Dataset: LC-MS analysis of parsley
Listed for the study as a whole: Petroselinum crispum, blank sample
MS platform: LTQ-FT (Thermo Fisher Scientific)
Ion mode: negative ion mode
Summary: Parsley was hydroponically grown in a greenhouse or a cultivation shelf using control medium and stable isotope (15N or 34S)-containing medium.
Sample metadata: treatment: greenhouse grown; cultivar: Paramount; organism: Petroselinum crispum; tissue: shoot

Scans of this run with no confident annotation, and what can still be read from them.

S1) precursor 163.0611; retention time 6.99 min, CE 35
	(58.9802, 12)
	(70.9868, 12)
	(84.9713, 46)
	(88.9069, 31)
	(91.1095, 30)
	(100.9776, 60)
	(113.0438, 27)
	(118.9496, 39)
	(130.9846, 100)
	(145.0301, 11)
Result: Ion formula probably C6H11O5-. Some main peaks are unassigned, so the spectrum may be mixed. The spectrum may be mixed.

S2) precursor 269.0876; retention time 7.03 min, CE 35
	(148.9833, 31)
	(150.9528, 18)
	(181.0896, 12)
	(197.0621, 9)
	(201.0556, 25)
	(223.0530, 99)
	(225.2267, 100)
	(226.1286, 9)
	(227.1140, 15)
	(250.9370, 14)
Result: Ion formula probably C9H17O9-. This ion alone may not settle the call. Some main peaks are unassigned, so the spectrum may be mixed. The spectrum may be mixed.

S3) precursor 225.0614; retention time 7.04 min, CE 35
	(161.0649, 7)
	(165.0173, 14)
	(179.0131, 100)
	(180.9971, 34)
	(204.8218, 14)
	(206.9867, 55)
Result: Ion formula probably C7H13O8-. A better scan would help confirm this. Some main peaks are unassigned, so the spectrum may be mixed.

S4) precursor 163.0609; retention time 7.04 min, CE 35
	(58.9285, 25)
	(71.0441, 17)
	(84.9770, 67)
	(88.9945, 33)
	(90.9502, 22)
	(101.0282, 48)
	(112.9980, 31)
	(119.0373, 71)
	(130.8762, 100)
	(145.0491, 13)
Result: Ion formula probably C6H11O5-. Some main peaks are unassigned, so the spectrum may be mixed.

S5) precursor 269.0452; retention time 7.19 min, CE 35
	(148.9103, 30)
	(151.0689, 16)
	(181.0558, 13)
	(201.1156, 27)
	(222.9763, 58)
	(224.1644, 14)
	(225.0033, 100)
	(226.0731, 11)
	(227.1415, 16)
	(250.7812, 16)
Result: Ion formula probably C15H9O5-. A better scan would help confirm this. Some main peaks are unassigned, so the spectrum may be mixed.

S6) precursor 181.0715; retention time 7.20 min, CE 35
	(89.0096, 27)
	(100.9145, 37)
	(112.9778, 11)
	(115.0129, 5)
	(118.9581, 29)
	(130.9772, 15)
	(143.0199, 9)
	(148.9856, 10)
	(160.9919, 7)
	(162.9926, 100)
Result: Ion formula probably C6H13O6-. A better scan would help confirm this. Some main peaks are unassigned, so the spectrum may be mixed.

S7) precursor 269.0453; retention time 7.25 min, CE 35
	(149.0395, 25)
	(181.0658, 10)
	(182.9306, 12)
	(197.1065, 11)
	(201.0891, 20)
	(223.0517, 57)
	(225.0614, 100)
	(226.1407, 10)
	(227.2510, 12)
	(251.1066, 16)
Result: Ion formula probably C15H9O5-. Some main peaks are unassigned, so the spectrum may be mixed.

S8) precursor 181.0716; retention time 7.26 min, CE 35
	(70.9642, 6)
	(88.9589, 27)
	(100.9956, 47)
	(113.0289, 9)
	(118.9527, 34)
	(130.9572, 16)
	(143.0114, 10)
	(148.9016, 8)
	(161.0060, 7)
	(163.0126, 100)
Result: Ion formula probably C6H13O6-. Some main peaks are unassigned, so the spectrum may be mixed.

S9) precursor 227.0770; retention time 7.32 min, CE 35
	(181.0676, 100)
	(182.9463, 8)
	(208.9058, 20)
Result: Ion formula probably C7H15O8-.

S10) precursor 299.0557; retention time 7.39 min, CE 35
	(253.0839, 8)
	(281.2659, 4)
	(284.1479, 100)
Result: Ion formula probably C16H11O6-. Some main peaks are unassigned, so the spectrum may be mixed. The spectrum may be mixed.

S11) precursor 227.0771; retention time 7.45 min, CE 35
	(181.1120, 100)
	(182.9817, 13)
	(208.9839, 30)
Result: Ion formula probably C7H15O8-. A better scan would help confirm this. Some main peaks are unassigned, so the spectrum may be mixed.

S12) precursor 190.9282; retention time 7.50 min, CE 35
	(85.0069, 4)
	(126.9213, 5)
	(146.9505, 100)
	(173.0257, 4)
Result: Likely inorganic or metal-containing ion. The spectrum may be mixed.

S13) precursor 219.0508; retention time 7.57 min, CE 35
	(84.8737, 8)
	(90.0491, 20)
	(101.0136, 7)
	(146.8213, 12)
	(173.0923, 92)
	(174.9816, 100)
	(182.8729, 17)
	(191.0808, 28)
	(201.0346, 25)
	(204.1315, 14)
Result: Ion formula probably C8H11O7-. Some main peaks are unassigned, so the spectrum may be mixed.

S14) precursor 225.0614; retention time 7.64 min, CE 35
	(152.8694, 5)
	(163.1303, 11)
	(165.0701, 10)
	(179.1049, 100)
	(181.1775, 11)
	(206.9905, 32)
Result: Ion formula probably C7H13O8-. This ion alone may not settle the call. Some main peaks are unassigned, so the spectrum may be mixed.

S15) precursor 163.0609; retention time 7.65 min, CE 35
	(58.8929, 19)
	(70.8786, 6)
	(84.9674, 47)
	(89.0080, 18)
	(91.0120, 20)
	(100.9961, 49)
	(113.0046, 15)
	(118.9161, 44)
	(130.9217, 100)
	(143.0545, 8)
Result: Ion formula probably C6H11O5-. Some main peaks are unassigned, so the spectrum may be mixed.

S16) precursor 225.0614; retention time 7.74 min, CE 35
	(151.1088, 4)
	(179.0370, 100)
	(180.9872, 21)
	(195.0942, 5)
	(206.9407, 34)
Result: Ion formula probably C7H13O8-. This ion alone may not settle the call. Some main peaks are unassigned, so the spectrum may be mixed.

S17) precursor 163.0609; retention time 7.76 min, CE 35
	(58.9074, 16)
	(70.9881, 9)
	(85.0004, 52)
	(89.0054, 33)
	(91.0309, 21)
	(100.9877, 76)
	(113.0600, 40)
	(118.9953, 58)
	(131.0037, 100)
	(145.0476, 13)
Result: Ion formula probably C6H11O5-. Some main peaks are unassigned, so the spectrum may be mixed.

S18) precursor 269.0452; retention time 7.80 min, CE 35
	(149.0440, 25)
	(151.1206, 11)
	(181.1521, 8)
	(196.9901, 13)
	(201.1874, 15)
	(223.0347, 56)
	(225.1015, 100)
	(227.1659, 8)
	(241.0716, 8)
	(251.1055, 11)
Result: Ion formula probably C15H9O5-. A better scan would help confirm this. Some main peaks are unassigned, so the spectrum may be mixed.

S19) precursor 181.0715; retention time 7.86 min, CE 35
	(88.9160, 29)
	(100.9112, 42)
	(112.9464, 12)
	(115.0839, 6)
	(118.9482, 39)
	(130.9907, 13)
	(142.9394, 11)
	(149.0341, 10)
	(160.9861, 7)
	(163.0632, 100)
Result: Ion formula probably C6H13O6-. Some main peaks are unassigned, so the spectrum may be mixed.

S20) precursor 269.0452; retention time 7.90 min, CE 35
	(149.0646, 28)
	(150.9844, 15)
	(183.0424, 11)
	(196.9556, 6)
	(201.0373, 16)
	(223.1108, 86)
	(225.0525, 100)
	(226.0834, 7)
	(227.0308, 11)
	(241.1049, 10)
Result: Ion formula probably C15H9O5-. Some main peaks are unassigned, so the spectrum may be mixed.

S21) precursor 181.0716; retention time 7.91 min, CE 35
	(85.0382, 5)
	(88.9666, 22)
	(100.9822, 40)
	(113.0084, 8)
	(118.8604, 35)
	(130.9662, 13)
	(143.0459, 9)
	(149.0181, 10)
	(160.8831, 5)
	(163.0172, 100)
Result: Ion formula probably C6H13O6-. Some main peaks are unassigned, so the spectrum may be mixed.

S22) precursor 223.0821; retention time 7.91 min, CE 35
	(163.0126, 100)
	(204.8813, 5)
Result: Ion formula probably C8H15O7-. A better scan would help confirm this. Some main peaks are unassigned, so the spectrum may be mixed.

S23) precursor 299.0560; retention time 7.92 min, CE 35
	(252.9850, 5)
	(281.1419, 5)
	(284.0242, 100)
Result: Ion formula probably C16H11O6-. Some main peaks are unassigned, so the spectrum may be mixed.

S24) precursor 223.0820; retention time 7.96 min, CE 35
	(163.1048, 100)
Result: Ion formula probably C8H15O7-. A better scan would help confirm this. Some main peaks are unassigned, so the spectrum may be mixed.

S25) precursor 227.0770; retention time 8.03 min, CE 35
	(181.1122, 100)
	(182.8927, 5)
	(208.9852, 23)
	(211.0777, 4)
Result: Ion formula probably C7H15O8-. This ion alone may not settle the call. Some main peaks are unassigned, so the spectrum may be mixed.

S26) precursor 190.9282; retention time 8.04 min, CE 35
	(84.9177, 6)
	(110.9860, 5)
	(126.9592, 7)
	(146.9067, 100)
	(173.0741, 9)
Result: Likely inorganic or metal-containing ion. The spectrum may be mixed.

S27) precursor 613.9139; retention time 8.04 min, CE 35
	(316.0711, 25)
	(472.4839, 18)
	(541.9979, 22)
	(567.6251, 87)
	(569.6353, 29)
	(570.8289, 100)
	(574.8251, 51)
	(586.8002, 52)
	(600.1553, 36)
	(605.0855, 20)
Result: Likely inorganic or metal-containing ion.

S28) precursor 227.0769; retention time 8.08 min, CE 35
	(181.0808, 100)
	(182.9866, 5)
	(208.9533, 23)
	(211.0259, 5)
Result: Ion formula probably C7H15O8-. This ion alone may not settle the call. Some main peaks are unassigned, so the spectrum may be mixed.

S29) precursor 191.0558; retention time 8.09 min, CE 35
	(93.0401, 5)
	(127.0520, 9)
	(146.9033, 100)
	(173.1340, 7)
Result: Ion formula probably C7H11O6-. Some main peaks are unassigned, so the spectrum may be mixed. The spectrum may be mixed.

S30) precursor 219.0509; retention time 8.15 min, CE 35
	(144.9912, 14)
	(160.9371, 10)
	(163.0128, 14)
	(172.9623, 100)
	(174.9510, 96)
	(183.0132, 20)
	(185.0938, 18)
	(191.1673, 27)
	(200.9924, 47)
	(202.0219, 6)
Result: Ion formula probably C8H11O7-. A better scan would help confirm this. Some main peaks are unassigned, so the spectrum may be mixed.

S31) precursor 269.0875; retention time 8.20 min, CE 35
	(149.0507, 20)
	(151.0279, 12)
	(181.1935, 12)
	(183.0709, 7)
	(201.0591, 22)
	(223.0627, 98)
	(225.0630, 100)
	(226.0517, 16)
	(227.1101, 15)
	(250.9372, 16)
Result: Ion formula probably C9H17O9-. This ion alone may not settle the call. Some main peaks are unassigned, so the spectrum may be mixed. The spectrum may be mixed.

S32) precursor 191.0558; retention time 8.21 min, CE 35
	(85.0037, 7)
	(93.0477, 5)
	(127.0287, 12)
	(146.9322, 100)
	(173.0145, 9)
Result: Ion formula probably C7H11O6-. Some main peaks are unassigned, so the spectrum may be mixed. The spectrum may be mixed.

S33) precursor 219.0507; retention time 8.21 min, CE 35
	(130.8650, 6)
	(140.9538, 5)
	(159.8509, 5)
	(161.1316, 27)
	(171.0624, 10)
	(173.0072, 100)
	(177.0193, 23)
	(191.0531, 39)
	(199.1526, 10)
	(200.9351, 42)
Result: Ion formula probably C8H11O7-. Some main peaks are unassigned, so the spectrum may be mixed.

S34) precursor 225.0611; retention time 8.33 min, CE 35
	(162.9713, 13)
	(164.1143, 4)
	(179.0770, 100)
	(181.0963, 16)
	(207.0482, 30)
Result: Ion formula probably C7H13O8-. A better scan would help confirm this. Some main peaks are unassigned, so the spectrum may be mixed. The spectrum may be mixed.
